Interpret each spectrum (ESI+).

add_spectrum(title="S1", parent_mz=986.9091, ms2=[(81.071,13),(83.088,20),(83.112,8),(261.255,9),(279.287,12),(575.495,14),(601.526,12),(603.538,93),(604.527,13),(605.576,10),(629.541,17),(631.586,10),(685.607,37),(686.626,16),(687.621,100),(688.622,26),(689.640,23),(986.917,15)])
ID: Composition C63H120NO6+; not identified further. Observed at 714 s.

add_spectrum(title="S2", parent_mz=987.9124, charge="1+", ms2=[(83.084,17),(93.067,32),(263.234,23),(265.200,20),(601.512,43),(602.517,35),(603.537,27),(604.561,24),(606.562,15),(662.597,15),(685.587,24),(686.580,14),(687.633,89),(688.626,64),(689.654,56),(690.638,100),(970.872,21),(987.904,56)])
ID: Composition C63H120NO6+; not identified further. What was isolated is the M+1 isotope of that ion. Observed at 715 s.

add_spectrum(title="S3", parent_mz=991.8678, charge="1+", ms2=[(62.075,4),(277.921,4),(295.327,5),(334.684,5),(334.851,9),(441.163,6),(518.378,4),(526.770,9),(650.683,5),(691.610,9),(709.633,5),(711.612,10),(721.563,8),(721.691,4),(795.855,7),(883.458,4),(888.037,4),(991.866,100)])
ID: Composition C63H116NaO6+; not identified further. This ion alone may not settle the call. Observed at 717 s.

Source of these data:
Preparation in this study: Tissue extracted with acetonitrile:isopropanol:water (3:3:2), dried and resuspended in 50% acetonitrile; Q-TOF LC-MS/MS, positive mode.
Method: Q-TOF LC-MS/MS positive mode
Run type: pooled QC
Data set: Metabolomics Workbench ST000330 - GNPS - Effects of Zinc on GI tract metabolites (Part 1: Esophagus)
